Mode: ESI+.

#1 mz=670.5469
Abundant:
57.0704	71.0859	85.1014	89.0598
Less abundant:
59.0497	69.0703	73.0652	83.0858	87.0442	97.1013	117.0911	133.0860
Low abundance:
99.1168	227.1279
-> C35H76NO10+; most likely C35H72O10 as [M+NH4]+. No structure assigned. (p = 0.95). tR 415 s.
Chance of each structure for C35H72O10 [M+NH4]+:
- CCCCCCCCCCCCOCC(C)OCC(C)OCC(C)OCC(C)OCC(C)OCCOCCOCCOCCO 0.07
- CCCCCCCCCCCCOCCOCCOCCOCCOCCOCCOCCOCCOCCOCCCCC 0.07
- CCCCCCCCCCCCOCCOCCOCCOCCOC(C)COC(C)COC(C)COC(C)COC(C)CO 0.05
- CCCCCCCCCCCCOCCOCCOCCOCCOCCOCCOCCOCCOCCOCC(C)CC 0.05
- none of these 0.76
Peak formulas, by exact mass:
- m/z 227.1279 C12H19O4+
- m/z 117.0911 C6H13O2+
- m/z 99.1168 C7H15+
- m/z 97.1013 C7H13+
- m/z 87.0442 C4H7O2+
- m/z 85.1014 C6H13+
- m/z 83.0858 C6H11+
- m/z 73.0652 C4H9O+
- m/z 71.0859 C5H11+
- m/z 69.0703 C5H9+
- m/z 59.0497 C3H7O+
- m/z 57.0704 C4H9+

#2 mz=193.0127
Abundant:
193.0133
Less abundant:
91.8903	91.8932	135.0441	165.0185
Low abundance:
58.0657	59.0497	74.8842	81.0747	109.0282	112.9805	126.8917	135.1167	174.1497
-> Precursor loses CO to 165.0185. tR 423 s.

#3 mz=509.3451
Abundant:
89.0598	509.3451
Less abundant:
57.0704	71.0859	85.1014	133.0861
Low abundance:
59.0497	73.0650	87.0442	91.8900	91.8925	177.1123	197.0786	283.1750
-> C27H50NaO7+; most likely C27H50O7 as [M+Na]+. No structure assigned. This scan alone may not settle the call. (p = 0.77). tR 404 s.
Peak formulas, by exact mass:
- m/z 509.3451 precursor
- m/z 283.1750 C12H27O7+
- m/z 197.0786 C8H14NaO4+
- m/z 87.0442 C4H7O2+
- m/z 85.1014 C6H13+
- m/z 73.0650 C4H9O+
- m/z 71.0859 C5H11+
- m/z 59.0497 C3H7O+
- m/z 57.0704 C4H9+

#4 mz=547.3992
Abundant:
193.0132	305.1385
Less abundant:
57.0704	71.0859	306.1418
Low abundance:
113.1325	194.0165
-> C33H55O6+; most likely C33H54O6 as [M+H]+. No structure assigned. (p = 1.00). tR 426 s.
Chance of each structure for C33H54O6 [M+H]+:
- Tris(2-ethylhexyl)trimellitate, CCCCC(CC)COC(=O)c1ccc(C(=O)OCC(CC)CCCC)c(C(=O)OCC(CC)CCCC)c1 0.30
- tris(6-methylheptyl) benzene-1,2,4-tricarboxylate, CC(C)CCCCCOC(=O)c1ccc(C(=O)OCCCCCC(C)C)c(C(=O)OCCCCCC(C)C)c1 0.12
- trioctyl benzene-1,2,4-tricarboxylate, CCCCCCCCOC(=O)c1ccc(C(=O)OCCCCCCCC)c(C(=O)OCCCCCCCC)c1 0.11
- tris(2-ethylhexyl) benzene-1,2,3-tricarboxylate, CCCCC(CC)COC(=O)c1cccc(C(=O)OCC(CC)CCCC)c1C(=O)OCC(CC)CCCC 0.04
- tris(6-methylheptyl) benzene-1,2,3-tricarboxylate, CC(C)CCCCCOC(=O)c1cccc(C(=O)OCCCCCC(C)C)c1C(=O)OCCCCCC(C)C 0.04
- none of these 0.39
Peak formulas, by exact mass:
- m/z 305.1385 C17H21O5+
- m/z 193.0132 C9H5O5+
- m/z 113.1325 C8H17+
- m/z 71.0859 C5H11+
- m/z 57.0704 C4H9+

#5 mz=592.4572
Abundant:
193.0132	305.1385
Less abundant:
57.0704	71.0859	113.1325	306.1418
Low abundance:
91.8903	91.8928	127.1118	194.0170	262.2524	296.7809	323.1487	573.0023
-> C35H62NO6+; most likely C35H58O6 as [M+NH4]+. No structure assigned. (p = 0.94). tR 412 s.
Chance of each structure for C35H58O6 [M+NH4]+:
- CC(C)CCCCCCCOC(=O)c1cc(C(=O)OCCCCCC(C)C)ccc1C(=O)OCCCCCC(C)C 0.19
- CC(C)CCCCCCCOC(=O)c1ccc(C(=O)OCCCCCC(C)C)cc1C(=O)OCCCCCC(C)C 0.15
- CC(C)CCCCCCCOC(=O)c1ccc(C(=O)OCCCCCC(C)C)c(C(=O)OCCCCCC(C)C)c1 0.11
- none of these 0.55
Peak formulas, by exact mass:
- m/z 323.1487 C17H23O6+
- m/z 305.1385 C17H21O5+
- m/z 262.2524 C18H32N+
- m/z 193.0132 C9H5O5+
- m/z 127.1118 C8H15O+
- m/z 113.1325 C8H17+
- m/z 71.0859 C5H11+
- m/z 57.0704 C4H9+

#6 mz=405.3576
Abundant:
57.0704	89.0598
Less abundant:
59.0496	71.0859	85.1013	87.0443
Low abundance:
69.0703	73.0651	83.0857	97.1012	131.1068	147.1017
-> C23H49O5+; most likely C23H48O5 as [M+H]+. No structure assigned. (p = 0.79). tR 403 s.
Peak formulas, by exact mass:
- m/z 147.1017 C7H15O3+
- m/z 131.1068 C7H15O2+
- m/z 97.1012 C7H13+
- m/z 87.0443 C4H7O2+
- m/z 85.1013 C6H13+
- m/z 83.0857 C6H11+
- m/z 73.0651 C4H9O+
- m/z 71.0859 C5H11+
- m/z 69.0703 C5H9+
- m/z 59.0496 C3H7O+
- m/z 57.0704 C4H9+

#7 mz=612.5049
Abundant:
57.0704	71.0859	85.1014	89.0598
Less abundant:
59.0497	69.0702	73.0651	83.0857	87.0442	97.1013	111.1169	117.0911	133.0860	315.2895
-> [M+NH4]+ of C32H66O9; a weak lead is CCCCCCCCCCCCOCC(C)OCC(C)OCC(C)OCC(C)OCCOCCOCCOCCO or something close to it. (p = 0.56). tR 402 s.
Chance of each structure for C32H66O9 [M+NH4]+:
- CCCCCCCCCCCCOCC(C)OCC(C)OCC(C)OCC(C)OCCOCCOCCOCCO 0.56
- none of these 0.44
Peak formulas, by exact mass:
- m/z 315.2895 C19H39O3+
- m/z 117.0911 C6H13O2+
- m/z 111.1169 C8H15+
- m/z 97.1013 C7H13+
- m/z 87.0442 C4H7O2+
- m/z 85.1014 C6H13+
- m/z 83.0857 C6H11+
- m/z 73.0651 C4H9O+
- m/z 71.0859 C5H11+
- m/z 69.0702 C5H9+
- m/z 59.0497 C3H7O+
- m/z 57.0704 C4H9+

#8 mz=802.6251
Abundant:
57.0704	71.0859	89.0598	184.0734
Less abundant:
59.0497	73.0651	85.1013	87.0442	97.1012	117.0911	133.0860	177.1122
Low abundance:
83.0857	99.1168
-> Small ions: 133.0860 C6H13O3+, 117.0911 C6H13O2+, 99.1168 C7H15+, 97.1012 C7H13+, 89.0598 C4H9O2+, 87.0442 C4H7O2+, 85.1013 C6H13+, 83.0857 C6H11+, 73.0651 C4H9O+, 71.0859 C5H11+, 59.0497 C3H7O+, 57.0704 C4H9+. Possible markers: 133.0860 (polyethylene glycol unit), 89.0598 (polyethylene glycol unit). tR 405 s.

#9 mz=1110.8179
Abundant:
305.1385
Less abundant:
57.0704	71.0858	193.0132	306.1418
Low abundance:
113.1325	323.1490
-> [2M+NH4]+ of C33H54O6; a weak lead is tris(2-methylheptyl) benzene-1,2,4-tricarboxylate, CCCCCC(C)COC(=O)c1ccc(C(=O)OCC(C)CCCCC)c(C(=O)OCC(C)CCCCC)c1 or something close to it. Likely class: Benzene and substituted derivatives. Another ion of the same compound would help confirm this. (p = 0.52). tR 426 s.
Peak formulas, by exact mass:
- m/z 323.1490 C17H23O6+
- m/z 305.1385 C17H21O5+
- m/z 193.0132 C9H5O5+
- m/z 113.1325 C8H17+
- m/z 71.0858 C5H11+
- m/z 57.0704 C4H9+

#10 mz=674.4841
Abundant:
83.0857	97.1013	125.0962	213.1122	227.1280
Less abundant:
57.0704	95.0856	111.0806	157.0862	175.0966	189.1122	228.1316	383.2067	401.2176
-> Best ion formula, uncertain: C36H68NO10+. tR 424 s.
Peak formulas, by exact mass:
- m/z 401.2176 C20H33O8+
- m/z 227.1280 C12H19O4+
- m/z 213.1122 C11H17O4+
- m/z 189.1122 C9H17O4+
- m/z 175.0966 C8H15O4+
- m/z 157.0862 C8H13O3+
- m/z 125.0962 C8H13O+
- m/z 111.0806 C7H11O+
- m/z 97.1013 C7H13+
- m/z 95.0856 C7H11+
- m/z 83.0857 C6H11+
- m/z 57.0704 C4H9+

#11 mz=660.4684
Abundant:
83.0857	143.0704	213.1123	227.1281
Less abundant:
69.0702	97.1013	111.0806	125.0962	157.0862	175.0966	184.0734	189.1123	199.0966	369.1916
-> Candidate ion formulas, none certain: C35H66NO10+ (score 0.79, explains 95%). Top candidate: [M+NH4]+ of C35H62O10. Assuming C35H66NO10+: assigned ions: 227.1281 C12H19O4+, 213.1123 C11H17O4+, 199.0966 C10H15O4+, 189.1123 C9H17O4+, 175.0966 C8H15O4+, 157.0862 C8H13O3+, 143.0704 C7H11O3+, 125.0962 C8H13O+, 111.0806 C7H11O+, 97.1013 C7H13+, 83.0857 C6H11+, 69.0702 C5H9+. tR 418 s.

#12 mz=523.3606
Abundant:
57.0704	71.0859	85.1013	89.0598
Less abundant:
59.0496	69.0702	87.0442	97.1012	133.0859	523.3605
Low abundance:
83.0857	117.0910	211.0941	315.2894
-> Best ion formula, uncertain: C28H52NaO7+. tR 410 s.
Peak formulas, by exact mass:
- m/z 523.3605 precursor
- m/z 315.2894 C19H39O3+
- m/z 211.0941 C9H16NaO4+
- m/z 117.0910 C6H13O2+
- m/z 97.1012 C7H13+
- m/z 87.0442 C4H7O2+
- m/z 85.1013 C6H13+
- m/z 83.0857 C6H11+
- m/z 71.0859 C5H11+
- m/z 69.0702 C5H9+
- m/z 59.0496 C3H7O+
- m/z 57.0704 C4H9+

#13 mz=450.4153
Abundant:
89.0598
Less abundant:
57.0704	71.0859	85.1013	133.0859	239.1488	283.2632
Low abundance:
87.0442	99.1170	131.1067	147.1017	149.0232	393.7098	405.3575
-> [M+NH4]+ of C25H52O5; a weak lead is 2-[2-[2-(2-heptadecoxyethoxy)ethoxy]ethoxy]ethanol, CCCCCCCCCCCCCCCCCOCCOCCOCCOCCO or something close to it. (p = 0.61). tR 403 s.
Chance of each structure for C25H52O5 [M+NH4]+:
- 2-[2-[2-(2-heptadecoxyethoxy)ethoxy]ethoxy]ethanol, CCCCCCCCCCCCCCCCCOCCOCCOCCOCCO 0.61
- none of these 0.39
Peak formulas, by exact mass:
- m/z 405.3575 C23H49O5+ loss of C2H7N
- m/z 147.1017 C7H15O3+
- m/z 131.1067 C7H15O2+
- m/z 99.1170 C7H15+
- m/z 87.0442 C4H7O2+
- m/z 85.1013 C6H13+
- m/z 71.0859 C5H11+
- m/z 57.0704 C4H9+

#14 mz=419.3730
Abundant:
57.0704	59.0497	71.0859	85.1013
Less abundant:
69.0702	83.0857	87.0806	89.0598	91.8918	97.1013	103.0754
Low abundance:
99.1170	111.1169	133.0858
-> C24H51O5+; most likely C24H50O5 as [M+H]+. No structure assigned. (p = 0.90). tR 420 s.
Chance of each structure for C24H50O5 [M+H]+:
- CCCCCCCCCCCCOCC(C)OCC(C)OCC(C)OCC(C)O 0.09
- CCCCCCCCCCCCCOCC(C)OCC(C)OCC(C)OCCO (in silico) 0.03
- none of these 0.88
Peak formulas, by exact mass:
- m/z 111.1169 C8H15+
- m/z 103.0754 C5H11O2+
- m/z 99.1170 C7H15+
- m/z 97.1013 C7H13+
- m/z 87.0806 C5H11O+
- m/z 85.1013 C6H13+
- m/z 83.0857 C6H11+
- m/z 71.0859 C5H11+
- m/z 69.0702 C5H9+
- m/z 59.0497 C3H7O+
- m/z 57.0704 C4H9+

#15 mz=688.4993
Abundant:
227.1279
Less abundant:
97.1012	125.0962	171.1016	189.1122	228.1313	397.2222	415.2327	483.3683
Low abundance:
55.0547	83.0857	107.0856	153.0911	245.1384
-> Best ion formula, uncertain: C37H70NO10+. tR 429 s.
Peak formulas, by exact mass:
- m/z 483.3683 C28H51O6+
- m/z 415.2327 C21H35O8+
- m/z 245.1384 C12H21O5+
- m/z 227.1279 C12H19O4+
- m/z 189.1122 C9H17O4+
- m/z 171.1016 C9H15O3+
- m/z 153.0911 C9H13O2+
- m/z 125.0962 C8H13O+
- m/z 107.0856 C8H11+
- m/z 97.1012 C7H13+
- m/z 83.0857 C6H11+
- m/z 55.0547 C4H7+

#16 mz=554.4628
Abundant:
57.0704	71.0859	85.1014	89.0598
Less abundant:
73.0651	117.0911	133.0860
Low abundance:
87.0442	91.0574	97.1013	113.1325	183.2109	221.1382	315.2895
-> [M+NH4]+ of C29H60O8; a weak lead is CCCCCCCCCCCCCCCOCCOCCOCCOCCOCCOCCOCCO or something close to it. (p = 0.61). tR 399 s.
Chance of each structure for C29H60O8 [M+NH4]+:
- CCCCCCCCCCCCCCCOCCOCCOCCOCCOCCOCCOCCO 0.61
- none of these 0.39
Peak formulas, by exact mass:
- m/z 183.2109 C13H27+
- m/z 117.0911 C6H13O2+
- m/z 113.1325 C8H17+
- m/z 97.1013 C7H13+
- m/z 87.0442 C4H7O2+
- m/z 85.1014 C6H13+
- m/z 73.0651 C4H9O+
- m/z 71.0859 C5H11+
- m/z 57.0704 C4H9+

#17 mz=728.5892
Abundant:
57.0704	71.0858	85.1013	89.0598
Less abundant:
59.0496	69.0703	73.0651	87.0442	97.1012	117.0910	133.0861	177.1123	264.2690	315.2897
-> [M+NH4]+ of C38H78O11; a weak lead is CCCCCCCCCCCCCCCCCCOCCOCCOCCOCCOCCOCCOCCOCCOCCOCCO or something close to it. Likely class: Organooxygen compounds. (p = 0.66). tR 422 s.
Chance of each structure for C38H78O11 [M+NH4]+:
- CCCCCCCCCCCCCCCCCCOCCOCCOCCOCCOCCOCCOCCOCCOCCOCCO 0.66
- none of these 0.34
Peak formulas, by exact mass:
- m/z 315.2897 C19H39O3+
- m/z 264.2690 C18H34N+
- m/z 117.0910 C6H13O2+
- m/z 97.1012 C7H13+
- m/z 87.0442 C4H7O2+
- m/z 85.1013 C6H13+
- m/z 73.0651 C4H9O+
- m/z 71.0858 C5H11+
- m/z 69.0703 C5H9+
- m/z 59.0496 C3H7O+
- m/z 57.0704 C4H9+

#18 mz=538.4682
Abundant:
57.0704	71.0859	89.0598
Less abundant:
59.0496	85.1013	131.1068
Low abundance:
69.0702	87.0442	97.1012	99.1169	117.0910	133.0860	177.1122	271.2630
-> C29H64NO7+; most likely C29H60O7 as [M+NH4]+. No structure assigned. (p = 0.89). tR 422 s.
Chance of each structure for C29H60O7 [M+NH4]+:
- CCCCCCCCCCCCCOCC(C)OCC(C)OCC(C)OCC(C)OCCOCCO 0.25
- CCCCCCCCCCCCCCOCC(C)OCC(C)OCC(C)OCCOCCOCCO 0.04
- CCCCCCCCCCCCCCCOCC(C)OCC(C)OCCOCCOCCOCCO 0.03
- none of these 0.68
Peak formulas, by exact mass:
- m/z 271.2630 C17H35O2+
- m/z 131.1068 C7H15O2+
- m/z 117.0910 C6H13O2+
- m/z 99.1169 C7H15+
- m/z 97.1012 C7H13+
- m/z 87.0442 C4H7O2+
- m/z 85.1013 C6H13+
- m/z 71.0859 C5H11+
- m/z 69.0702 C5H9+
- m/z 59.0496 C3H7O+
- m/z 57.0704 C4H9+

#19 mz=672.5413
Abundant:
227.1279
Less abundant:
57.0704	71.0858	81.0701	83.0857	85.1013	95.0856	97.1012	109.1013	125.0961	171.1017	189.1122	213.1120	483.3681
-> Best ion formula, uncertain: C38H74NO8+. tR 427 s.
Peak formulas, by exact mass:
- m/z 483.3681 C28H51O6+
- m/z 227.1279 C12H19O4+
- m/z 213.1120 C11H17O4+
- m/z 189.1122 C9H17O4+
- m/z 171.1017 C9H15O3+
- m/z 125.0961 C8H13O+
- m/z 109.1013 C8H13+
- m/z 97.1012 C7H13+
- m/z 95.0856 C7H11+
- m/z 85.1013 C6H13+
- m/z 83.0857 C6H11+
- m/z 81.0701 C6H9+
- m/z 71.0858 C5H11+
- m/z 57.0704 C4H9+

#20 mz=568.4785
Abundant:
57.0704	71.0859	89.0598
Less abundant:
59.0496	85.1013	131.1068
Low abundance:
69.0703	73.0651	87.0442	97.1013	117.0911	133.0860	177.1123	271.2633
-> [M+NH4]+ of C30H62O8; a weak lead is CCCCCCCCCCCCOCCOCCOCCOCCOCCOCCOCCOCCCC or something close to it. (p = 0.58). tR 405 s.
Chance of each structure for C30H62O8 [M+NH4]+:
- CCCCCCCCCCCCOCCOCCOCCOCCOCCOCCOCCOCCCC 0.58
- none of these 0.42
Peak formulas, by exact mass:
- m/z 271.2633 C17H35O2+
- m/z 131.1068 C7H15O2+
- m/z 117.0911 C6H13O2+
- m/z 97.1013 C7H13+
- m/z 87.0442 C4H7O2+
- m/z 85.1013 C6H13+
- m/z 73.0651 C4H9O+
- m/z 71.0859 C5H11+
- m/z 69.0703 C5H9+
- m/z 59.0496 C3H7O+
- m/z 57.0704 C4H9+

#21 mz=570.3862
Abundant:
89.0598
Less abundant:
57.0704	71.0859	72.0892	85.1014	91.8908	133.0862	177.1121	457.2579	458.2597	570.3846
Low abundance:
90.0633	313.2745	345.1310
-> Small ions: 133.0862 C6H13O3+, 89.0598 C4H9O2+, 85.1014 C6H13+, 71.0859 C5H11+. Possible markers: 133.0862 (polyethylene glycol unit), 89.0598 (polyethylene glycol unit). tR 413 s.

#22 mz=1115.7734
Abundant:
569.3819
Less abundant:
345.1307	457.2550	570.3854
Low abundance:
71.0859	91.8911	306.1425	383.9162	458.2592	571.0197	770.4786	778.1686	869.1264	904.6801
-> Best ion formula, uncertain: C66H108NaO12+. Much of the strong signal is not assigned to this ion. tR 412 s.

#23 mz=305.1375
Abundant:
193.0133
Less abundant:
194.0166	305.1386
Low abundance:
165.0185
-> Candidate ion formulas, none certain: C17H21O5+ (score 0.41, explains 73%). tR 416 s.

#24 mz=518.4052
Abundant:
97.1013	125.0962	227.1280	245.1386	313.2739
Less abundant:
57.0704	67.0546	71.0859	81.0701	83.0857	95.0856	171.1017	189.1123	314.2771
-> Best ion formula, uncertain: C28H56NO7+. tR 408 s.
Peak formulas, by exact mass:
- m/z 313.2739 C19H37O3+
- m/z 245.1386 C12H21O5+
- m/z 227.1280 C12H19O4+
- m/z 189.1123 C9H17O4+
- m/z 171.1017 C9H15O3+
- m/z 125.0962 C8H13O+
- m/z 97.1013 C7H13+
- m/z 95.0856 C7H11+
- m/z 83.0857 C6H11+
- m/z 81.0701 C6H9+
- m/z 71.0859 C5H11+
- m/z 67.0546 C5H7+
- m/z 57.0704 C4H9+

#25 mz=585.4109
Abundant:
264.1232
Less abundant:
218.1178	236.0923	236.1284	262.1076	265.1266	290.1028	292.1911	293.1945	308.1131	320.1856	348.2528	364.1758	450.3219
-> Unknown. tR 406 s.

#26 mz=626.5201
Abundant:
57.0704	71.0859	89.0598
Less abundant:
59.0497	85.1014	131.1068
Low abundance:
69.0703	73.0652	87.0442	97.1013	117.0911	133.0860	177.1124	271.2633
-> C33H72NO9+; most likely C33H68O9 as [M+NH4]+. No structure assigned. (p = 0.93). tR 415 s.
Chance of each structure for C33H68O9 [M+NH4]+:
- CCCCCCCCCCCCCCCCCOCCOCCOCCOCCOCCOCCOCCOCCO 0.18
- CCCCCCCCCCCCCCCOCC(C)OCC(C)OCCOCCOCCOCCOCCOCCO 0.09
- CCCCCCCCCCCCOCC(C)OCC(C)OCC(C)OCC(C)OCC(C)OCCOCCOCCO 0.06
- none of these 0.67
Peak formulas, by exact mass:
- m/z 271.2633 C17H35O2+
- m/z 131.1068 C7H15O2+
- m/z 117.0911 C6H13O2+
- m/z 97.1013 C7H13+
- m/z 87.0442 C4H7O2+
- m/z 85.1014 C6H13+
- m/z 73.0652 C4H9O+
- m/z 71.0859 C5H11+
- m/z 69.0703 C5H9+
- m/z 59.0497 C3H7O+
- m/z 57.0704 C4H9+

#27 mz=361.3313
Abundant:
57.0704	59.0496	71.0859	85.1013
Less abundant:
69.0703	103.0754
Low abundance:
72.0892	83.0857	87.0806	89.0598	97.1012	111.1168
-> [M+H]+ of C21H44O4; a weak lead is 1-[1-(1-dodecoxypropan-2-yloxy)propan-2-yloxy]propan-2-ol, CCCCCCCCCCCCOCC(C)OCC(C)OCC(C)O or something close to it. Likely class: Organooxygen compounds. (p = 0.51). tR 408 s.
Chance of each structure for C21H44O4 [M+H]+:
- 1-[1-(1-dodecoxypropan-2-yloxy)propan-2-yloxy]propan-2-ol, CCCCCCCCCCCCOCC(C)OCC(C)OCC(C)O 0.51
- 2-[2-(2-dodecoxypropoxy)propoxy]propan-1-ol, CCCCCCCCCCCCOC(C)COC(C)COC(C)CO 0.08
- none of these 0.41
Peak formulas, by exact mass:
- m/z 111.1168 C8H15+
- m/z 103.0754 C5H11O2+
- m/z 97.1012 C7H13+
- m/z 87.0806 C5H11O+
- m/z 85.1013 C6H13+
- m/z 83.0857 C6H11+
- m/z 71.0859 C5H11+
- m/z 69.0703 C5H9+
- m/z 59.0496 C3H7O+
- m/z 57.0704 C4H9+

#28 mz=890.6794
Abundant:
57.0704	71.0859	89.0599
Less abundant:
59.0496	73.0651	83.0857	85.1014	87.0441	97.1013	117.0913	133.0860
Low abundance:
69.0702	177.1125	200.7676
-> [M+NH4]+ of C45H92O15; a weak lead is CCCCCCCCCCCCCCCCCOCCOCCOCCOCCOCCOCCOCCOCCOCCOCCOCCOCCOCCOCCO or something close to it. (p = 0.51). tR 400 s.
Peak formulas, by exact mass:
- m/z 177.1125 C8H17O4+
- m/z 133.0860 C6H13O3+
- m/z 117.0913 C6H13O2+
- m/z 97.1013 C7H13+
- m/z 89.0599 C4H9O2+
- m/z 87.0441 C4H7O2+
- m/z 85.1014 C6H13+
- m/z 83.0857 C6H11+
- m/z 73.0651 C4H9O+
- m/z 71.0859 C5H11+
- m/z 69.0702 C5H9+
- m/z 59.0496 C3H7O+
- m/z 57.0704 C4H9+

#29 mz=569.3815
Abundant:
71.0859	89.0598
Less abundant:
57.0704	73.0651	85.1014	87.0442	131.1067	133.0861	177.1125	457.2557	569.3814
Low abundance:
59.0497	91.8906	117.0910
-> [M+Na]+ of C33H54O6; a weak lead is tris(2-methylheptyl) benzene-1,2,4-tricarboxylate, CCCCCC(C)COC(=O)c1ccc(C(=O)OCC(C)CCCCC)c(C(=O)OCC(C)CCCCC)c1 or something close to it. Another ion of the same compound would help confirm this. (p = 0.52). tR 414 s.
Peak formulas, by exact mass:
- m/z 569.3814 precursor
- m/z 457.2557 C25H38NaO6+
- m/z 131.1067 C7H15O2+
- m/z 117.0910 C6H13O2+
- m/z 87.0442 C4H7O2+
- m/z 85.1014 C6H13+
- m/z 73.0651 C4H9O+
- m/z 71.0859 C5H11+
- m/z 59.0497 C3H7O+
- m/z 57.0704 C4H9+

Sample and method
Species: Homo sapiens
Mass spectrometer: Q Exactive
Material: human milk
Accession: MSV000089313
